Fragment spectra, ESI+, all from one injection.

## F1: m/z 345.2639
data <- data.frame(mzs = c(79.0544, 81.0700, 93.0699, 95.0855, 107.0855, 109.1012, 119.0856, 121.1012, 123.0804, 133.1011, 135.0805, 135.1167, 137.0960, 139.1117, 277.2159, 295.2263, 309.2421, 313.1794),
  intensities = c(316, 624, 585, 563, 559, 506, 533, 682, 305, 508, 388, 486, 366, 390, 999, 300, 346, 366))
Tentatively the lipid FA 18:1;O3 methyl ester (C19H36O5, [M+H]+). Retention 10.2 min.
Assigned peaks: 309.2421 = C19H33O3+ (loss of 2 H2O) | 295.2263 = C18H31O3+ (loss of CH6O2) | 277.2159 = C18H29O2+ (loss of CH8O3) | 139.1117 = C9H15O+ | 137.0960 = C9H13O+ | 135.1167 = C10H15+ | 135.0805 = C9H11O+ | 133.1011 = C10H13+ | 123.0804 = C8H11O+ | 121.1012 = C9H13+ | 119.0856 = C9H11+ | 109.1012 = C8H13+ | 107.0855 = C8H11+ | 95.0855 = C7H11+ | 93.0699 = C7H9+ | 81.0700 = C6H9+ | 79.0544 = C6H7+

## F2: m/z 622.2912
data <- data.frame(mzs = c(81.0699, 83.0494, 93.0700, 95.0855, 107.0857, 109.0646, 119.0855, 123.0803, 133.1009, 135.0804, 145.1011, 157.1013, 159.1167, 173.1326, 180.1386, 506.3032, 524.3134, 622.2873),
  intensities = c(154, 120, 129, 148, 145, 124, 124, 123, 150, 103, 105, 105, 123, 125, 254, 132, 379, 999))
Mass differences fit H3PO4 to 524.3134. Low-mass fragments fit 173.1326 C13H17+, 159.1167 C12H15+, 157.1013 C12H13+, 145.1011 C11H13+, 135.0804 C9H11O+, 133.1009 C10H13+, 123.0803 C8H11O+, 119.0855 C9H11+, 109.0646 C7H9O+, 107.0857 C8H11+, 95.0855 C7H11+, 93.0700 C7H9+, 83.0494 C5H7O+, 81.0699 C6H9+. Candidate ion formulas, none certain: C35H45NO7P+ (100% of fragment height). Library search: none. Retention 10.2 min.

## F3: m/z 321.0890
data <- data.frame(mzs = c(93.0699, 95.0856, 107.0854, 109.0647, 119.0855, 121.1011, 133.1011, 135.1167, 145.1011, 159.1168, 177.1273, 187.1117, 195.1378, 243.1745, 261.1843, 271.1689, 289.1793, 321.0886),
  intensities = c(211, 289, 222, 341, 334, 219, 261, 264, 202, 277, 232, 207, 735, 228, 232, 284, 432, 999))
Low-mass fragments fit 159.1168 C12H15+, 145.1011 C11H13+, 135.1167 C10H15+, 133.1011 C10H13+, 121.1011 C9H13+, 119.0855 C9H11+, 109.0647 C7H9O+, 107.0854 C8H11+, 95.0856 C7H11+, 93.0699 C7H9+. No confident formula. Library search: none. Retention 10.2 min.

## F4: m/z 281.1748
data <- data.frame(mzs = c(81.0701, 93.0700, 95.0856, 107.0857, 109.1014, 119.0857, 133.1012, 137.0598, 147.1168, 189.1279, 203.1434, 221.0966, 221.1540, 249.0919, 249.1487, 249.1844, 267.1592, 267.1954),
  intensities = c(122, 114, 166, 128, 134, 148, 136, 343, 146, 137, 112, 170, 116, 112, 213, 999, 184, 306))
Ion formula C16H25O4+; adduct and structure open. Retention 10.3 min.
Assigned peaks: 267.1592 = C15H23O4+ (loss of CH2) | 249.1487 = C15H21O3+ (loss of CH4O) | 221.1540 = C14H21O2+ (loss of C2H4O2) | 203.1434 = C14H19O+ (loss of C2H6O3) | 189.1279 = C13H17O+ (loss of C3H8O3) | 147.1168 = C11H15+ | 137.0598 = C8H9O2+ | 133.1012 = C10H13+ | 119.0857 = C9H11+ | 109.1014 = C8H13+ | 107.0857 = C8H11+ | 95.0856 = C7H11+ | 93.0700 = C7H9+ | 81.0701 = C6H9+

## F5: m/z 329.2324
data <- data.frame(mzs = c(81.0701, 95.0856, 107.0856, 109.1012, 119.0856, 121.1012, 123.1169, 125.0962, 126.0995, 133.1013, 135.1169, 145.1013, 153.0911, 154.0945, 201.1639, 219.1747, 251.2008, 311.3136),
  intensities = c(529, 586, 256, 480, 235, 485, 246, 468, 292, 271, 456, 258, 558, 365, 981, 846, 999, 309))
Ion C18H33O5+, likely [M+H]+ of C18H32O5; structure open. Retention 10.3 min.
Assigned peaks: 251.2008 = C16H27O2+ (loss of C2H6O3) | 219.1747 = C15H23O+ | 201.1639 = C15H21+ | 153.0911 = C9H13O2+ | 145.1013 = C11H13+ | 135.1169 = C10H15+ | 133.1013 = C10H13+ | 125.0962 = C8H13O+ | 123.1169 = C9H15+ | 121.1012 = C9H13+ | 119.0856 = C9H11+ | 109.1012 = C8H13+ | 107.0856 = C8H11+ | 95.0856 = C7H11+ | 81.0701 = C6H9+

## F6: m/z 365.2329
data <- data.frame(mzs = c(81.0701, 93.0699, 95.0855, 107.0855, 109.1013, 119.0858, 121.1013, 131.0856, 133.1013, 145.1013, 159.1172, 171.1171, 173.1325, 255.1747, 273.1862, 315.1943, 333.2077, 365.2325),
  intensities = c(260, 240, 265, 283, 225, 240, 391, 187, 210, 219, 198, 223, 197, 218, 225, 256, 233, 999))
Ion formula probably C21H33O5+. A better scan would help confirm this. Retention 10.3 min.
Assigned peaks: 365.2325 = C21H33O5+ precursor | 255.1747 = C18H23O+ | 173.1325 = C13H17+ | 171.1171 = C13H15+ | 159.1172 = C12H15+ | 145.1013 = C11H13+ | 133.1013 = C10H13+ | 131.0856 = C10H11+ | 121.1013 = C9H13+ | 119.0858 = C9H11+ | 109.1013 = C8H13+ | 107.0855 = C8H11+ | 95.0855 = C7H11+ | 93.0699 = C7H9+ | 81.0701 = C6H9+

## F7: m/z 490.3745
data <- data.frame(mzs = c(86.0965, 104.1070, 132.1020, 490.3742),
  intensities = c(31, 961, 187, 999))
Likely LDGCC 16:0, CCCCCCCCCCCCCCCC(=O)OCC(O)COC(OCC[N+](C)(C)C)C(=O)[O-] or a close isomer (C26H51NO7, [M+H]+). Retention 10.3 min.
Chance of each structure for C26H51NO7 [M+H]+: LDGCC 16:0, CCCCCCCCCCCCCCCC(=O)OCC(O)COC(OCC[N+](C)(C)C)C(=O)[O-]: 0.84 | not listed: 0.16
Assigned peaks: 490.3742 = C26H52NO7+ precursor | 132.1020 = C6H14NO2+ | 104.1070 = C5H14NO+

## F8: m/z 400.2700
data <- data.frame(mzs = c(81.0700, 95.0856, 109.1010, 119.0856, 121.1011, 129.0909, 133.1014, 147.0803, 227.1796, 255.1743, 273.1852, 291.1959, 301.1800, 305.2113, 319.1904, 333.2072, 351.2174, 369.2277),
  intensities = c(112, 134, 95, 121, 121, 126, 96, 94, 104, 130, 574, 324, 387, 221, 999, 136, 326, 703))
Ion formula probably C21H38NO6+. Retention 10.3 min.
Assigned peaks: 369.2277 = C20H33O6+ (loss of CH5N) | 351.2174 = C20H31O5+ (loss of CH7NO) | 333.2072 = C20H29O4+ (loss of CH9NO2) | 319.1904 = C19H27O4+ (loss of C2H11NO2) | 305.2113 = C19H29O3+ (loss of C2H9NO3) | 301.1800 = C19H25O3+ (loss of C2H13NO3) | 291.1959 = C18H27O3+ | 273.1852 = C18H25O2+ | 255.1743 = C18H23O+ | 147.0803 = C10H11O+ | 133.1014 = C10H13+ | 129.0909 = C7H13O2+ | 121.1011 = C9H13+ | 119.0856 = C9H11+ | 109.1010 = C8H13+ | 95.0856 = C7H11+ | 81.0700 = C6H9+

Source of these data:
Source given for the study: environmental samples
Instrument: Q Exactive
Preparation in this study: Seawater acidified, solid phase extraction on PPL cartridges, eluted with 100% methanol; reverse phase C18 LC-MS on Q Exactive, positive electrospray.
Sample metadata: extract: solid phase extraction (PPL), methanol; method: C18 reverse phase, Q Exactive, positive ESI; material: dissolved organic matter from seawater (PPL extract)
Dataset: Lab ETNP 2017 and 2018
Repository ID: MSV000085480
